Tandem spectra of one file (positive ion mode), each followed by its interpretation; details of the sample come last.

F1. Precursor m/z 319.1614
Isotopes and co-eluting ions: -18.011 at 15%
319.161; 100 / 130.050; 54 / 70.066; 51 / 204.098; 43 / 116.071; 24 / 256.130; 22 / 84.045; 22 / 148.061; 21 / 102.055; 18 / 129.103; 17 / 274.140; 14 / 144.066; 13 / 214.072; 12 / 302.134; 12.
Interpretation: Precursor loses CH3NO to 274.140. Assigned ions: 204.098 C7H14N3O4+, 130.050 C5H8NO3+, 116.071 C5H10NO2+, 70.066 C4H8N+. Ion C12H23N4O6+, likely [M+H]+ of C12H22N4O6; structure open. Estimated probability 0.82. Retention time: 11.4 min. Collision energy 35.

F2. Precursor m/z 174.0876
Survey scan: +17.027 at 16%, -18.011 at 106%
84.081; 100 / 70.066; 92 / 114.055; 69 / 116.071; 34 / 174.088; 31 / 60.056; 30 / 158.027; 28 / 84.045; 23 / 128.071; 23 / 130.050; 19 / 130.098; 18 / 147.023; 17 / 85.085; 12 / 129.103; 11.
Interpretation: Precursor loses CO2 to 130.098. Fragments: 114.055 C5H8NO2+, 84.081 C5H10N+, 70.066 C4H8N+. Ion C6H12N3O3+, likely [M+H]+ of C6H11N3O3; structure open. Estimated probability 0.78. Retention time: 11.2 min. Collision energy 35.
Possible structures for C6H11N3O3 [M+H]+ (probability): 2-oxoarginine, N=C(N)NCCCC(=O)C(=O)O 39%; 5-(hydrazinylmethylideneamino)-2-oxopentanoic acid, NN=CNCCCC(=O)C(=O)O 4%; other 57%

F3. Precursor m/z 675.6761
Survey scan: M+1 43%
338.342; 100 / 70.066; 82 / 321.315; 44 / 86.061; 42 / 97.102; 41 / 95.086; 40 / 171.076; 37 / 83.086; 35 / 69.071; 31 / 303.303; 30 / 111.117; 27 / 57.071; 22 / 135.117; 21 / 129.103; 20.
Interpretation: A weak lead: FA 22:1 amide, C22H43NO, [2M+H]+. This ion alone may not settle the call. Estimated probability 0.67. Retention time: 10.8 min. Collision energy 35.

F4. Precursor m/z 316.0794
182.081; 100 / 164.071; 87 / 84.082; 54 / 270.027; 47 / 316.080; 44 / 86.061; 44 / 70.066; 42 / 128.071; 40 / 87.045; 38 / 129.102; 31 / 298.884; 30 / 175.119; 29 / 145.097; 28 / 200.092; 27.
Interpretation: By mass alone: 128.071 C6H10NO2+, 87.045 C4H7O2+, 86.061 C4H8NO+, 84.082 C5H10N+, 70.066 C4H8N+. Commonly read as 84.082 (lysine or pipecolate immonium), 70.066 (proline immonium), though other structures fit. Tentative formulas, best first: C11H19KNO7+ 0.20. Retention time: 11.3 min. Collision energy 35.

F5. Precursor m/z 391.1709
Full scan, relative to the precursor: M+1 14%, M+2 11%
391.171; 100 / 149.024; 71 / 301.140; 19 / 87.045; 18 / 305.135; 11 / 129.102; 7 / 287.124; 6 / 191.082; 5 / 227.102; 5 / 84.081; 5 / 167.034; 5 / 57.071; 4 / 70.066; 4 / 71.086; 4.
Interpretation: By mass alone: 129.102 C6H13N2O+, 87.045 C4H7O2+, 84.081 C5H10N+, 71.086 C5H11+, 70.066 C4H8N+. Tentative formulas, best first: C16H27N2O9+ 0.60. Retention time: 11.2 min. Collision energy 35.

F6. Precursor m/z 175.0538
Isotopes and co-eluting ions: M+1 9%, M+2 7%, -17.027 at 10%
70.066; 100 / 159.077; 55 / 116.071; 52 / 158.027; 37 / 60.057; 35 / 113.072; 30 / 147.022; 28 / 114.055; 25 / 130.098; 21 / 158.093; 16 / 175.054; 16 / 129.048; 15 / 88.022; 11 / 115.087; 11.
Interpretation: Precursor loses NH3 to 158.027, C2H4 to 147.022, CH2O2 to 129.048. Fragments: 158.027 C6H8NO2S+, 116.071 C5H10NO2+, 70.066 C4H8N+. Ion C6H11N2O2S+, likely [M+H]+ of C6H10N2O2S; structure open. Likely class: Carboxylic acids and derivatives. Estimated probability 0.78. Retention time: 11.1 min. Collision energy 35.

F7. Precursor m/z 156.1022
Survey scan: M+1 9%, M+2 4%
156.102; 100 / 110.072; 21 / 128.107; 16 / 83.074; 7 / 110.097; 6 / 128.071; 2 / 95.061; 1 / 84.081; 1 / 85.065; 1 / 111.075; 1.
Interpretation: Precursor loses CO to 128.107, CH2O2 to 110.097. Assigned ions: 128.107 C7H14NO+, 128.071 C6H10NO2+, 110.097 C7H12N+. Tentative composition C8H14NO2+. Estimated probability 0.78. Retention time: 11.2 min. Collision energy 35.
Possible structures for C8H15NO3 [M+H-H2O]+ (probability): CC(=O)CC(C)NC(C)C(=O)O 25%; other 75%

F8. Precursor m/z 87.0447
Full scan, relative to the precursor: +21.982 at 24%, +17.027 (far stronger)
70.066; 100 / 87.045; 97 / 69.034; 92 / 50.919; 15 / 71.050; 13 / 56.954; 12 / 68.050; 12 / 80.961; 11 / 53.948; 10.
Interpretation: Precursor loses H2O to 69.034. By mass alone: 69.034 C4H5O+. Retention time: 10.9 min. Collision energy 35.

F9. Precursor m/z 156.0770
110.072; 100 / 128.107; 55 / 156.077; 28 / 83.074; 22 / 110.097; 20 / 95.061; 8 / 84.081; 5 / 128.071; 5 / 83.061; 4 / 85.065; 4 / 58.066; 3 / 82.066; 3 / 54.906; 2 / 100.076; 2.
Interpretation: Precursor loses CH2O2 to 110.072. Likely histidine, NC(Cc1c[nH]cn1)C(=O)O (C6H9N3O2, [M+H]+). Likely class: Carboxylic acids and derivatives. Estimated probability 0.70. The spectrum may be mixed. Retention time: 11.2 min. Collision energy 35.
Possible structures for C6H9N3O2 [M+H]+ (probability): histidine, NC(Cc1c[nH]cn1)C(=O)O 70%; other 30%

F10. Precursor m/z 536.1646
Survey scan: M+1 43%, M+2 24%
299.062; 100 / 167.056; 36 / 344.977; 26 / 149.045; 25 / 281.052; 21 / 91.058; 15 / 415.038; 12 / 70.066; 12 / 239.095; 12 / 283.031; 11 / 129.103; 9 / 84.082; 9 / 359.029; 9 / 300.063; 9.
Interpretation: By mass alone: 149.045 C5H9O5+, 129.103 C6H13N2O+, 84.082 C5H10N+. Retention time: 11.2 min. Collision energy 35.

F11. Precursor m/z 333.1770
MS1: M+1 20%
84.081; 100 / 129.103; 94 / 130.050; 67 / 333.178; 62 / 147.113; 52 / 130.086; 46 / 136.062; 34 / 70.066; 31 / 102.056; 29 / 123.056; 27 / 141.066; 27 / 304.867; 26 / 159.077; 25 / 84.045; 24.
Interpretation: Assigned ions: 147.113 C6H15N2O2+, 130.086 C6H12NO2+, 130.050 C5H8NO3+, 129.103 C6H13N2O+, 84.081 C5H10N+, 70.066 C4H8N+. [M+H]+ of C13H24N4O6; a weak lead is Gly-Glu-Lys, NCCCCC(NC(=O)C(CCC(=O)O)NC(=O)CN)C(=O)O or something close to it. Estimated probability 0.50. Retention time: 11.1 min. Collision energy 35.
Possible structures for C13H24N4O6 [M+H]+ (probability): Gly-Glu-Lys, NCCCCC(NC(=O)C(CCC(=O)O)NC(=O)CN)C(=O)O 41%; other 59%

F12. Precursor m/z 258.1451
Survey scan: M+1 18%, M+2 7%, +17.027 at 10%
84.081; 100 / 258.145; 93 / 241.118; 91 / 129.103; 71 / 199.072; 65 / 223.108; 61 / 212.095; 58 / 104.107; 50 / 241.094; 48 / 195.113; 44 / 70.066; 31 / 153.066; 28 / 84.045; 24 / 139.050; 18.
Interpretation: Precursor loses NH3 to 241.118, H2O + NH3 to 223.108, C3H9N to 199.072, C5H7NO3 to 129.103. Tentative composition C11H20N3O4+. This spectrum alone may not be enough to confirm it. Estimated probability 0.83. Retention time: 11.0 min. Collision energy 35.

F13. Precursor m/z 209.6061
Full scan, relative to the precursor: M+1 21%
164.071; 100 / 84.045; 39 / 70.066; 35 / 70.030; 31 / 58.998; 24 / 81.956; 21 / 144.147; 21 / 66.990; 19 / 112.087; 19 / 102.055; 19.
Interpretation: Not annotated. Retention time: 10.9 min. Collision energy 35.

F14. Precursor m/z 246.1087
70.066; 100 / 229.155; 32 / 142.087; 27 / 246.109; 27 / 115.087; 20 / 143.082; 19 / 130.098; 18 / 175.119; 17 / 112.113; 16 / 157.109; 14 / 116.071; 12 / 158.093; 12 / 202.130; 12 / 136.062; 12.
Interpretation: By mass alone: 143.082 C6H11N2O2+, 142.087 C7H12NO2+, 130.098 C5H12N3O+, 115.087 C5H11N2O+, 70.066 C4H8N+. Commonly read as 70.066 (proline immonium), though other structures fit. The spectrum may be mixed. Retention time: 11.4 min. Collision energy 35.

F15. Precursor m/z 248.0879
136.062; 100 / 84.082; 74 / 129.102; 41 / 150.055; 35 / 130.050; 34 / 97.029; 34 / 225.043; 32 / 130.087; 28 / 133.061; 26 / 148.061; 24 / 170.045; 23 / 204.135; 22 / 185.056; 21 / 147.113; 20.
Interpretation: Fragment formulas: 130.050 C5H8NO3+, 129.102 C6H13N2O+, 97.029 C5H5O2+, 84.082 C5H10N+. Ion C8H14N3O6+, likely [M+H]+ of C8H13N3O6; structure open. Estimated probability 0.99. The spectrum may be mixed. Retention time: 10.9 min. Collision energy 35.
Possible structures for C8H13N3O6 [M+H]+ (probability): NC(=O)CC(NC(=O)CC(N)C(=O)O)C(=O)O 22%; aspartylasparagine, NC(=O)CC(NC(=O)C(N)CC(=O)O)C(=O)O 7%; Asn-Asp, NC(=O)CC(N)C(=O)NC(CC(=O)O)C(=O)O 5%; other 66%

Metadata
Organism or sample type: Bacteroides fragilis
Acquired on: Thermo Q-Exactive HF
Preparation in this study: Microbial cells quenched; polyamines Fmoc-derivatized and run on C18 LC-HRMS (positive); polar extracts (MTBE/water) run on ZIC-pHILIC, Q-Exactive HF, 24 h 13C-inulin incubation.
This injection: treatment: 13C-labelled inulin tracer; material: microbial cells; strain: ATCC 25285; time: 24 h; method: HILIC-HRMS
Project: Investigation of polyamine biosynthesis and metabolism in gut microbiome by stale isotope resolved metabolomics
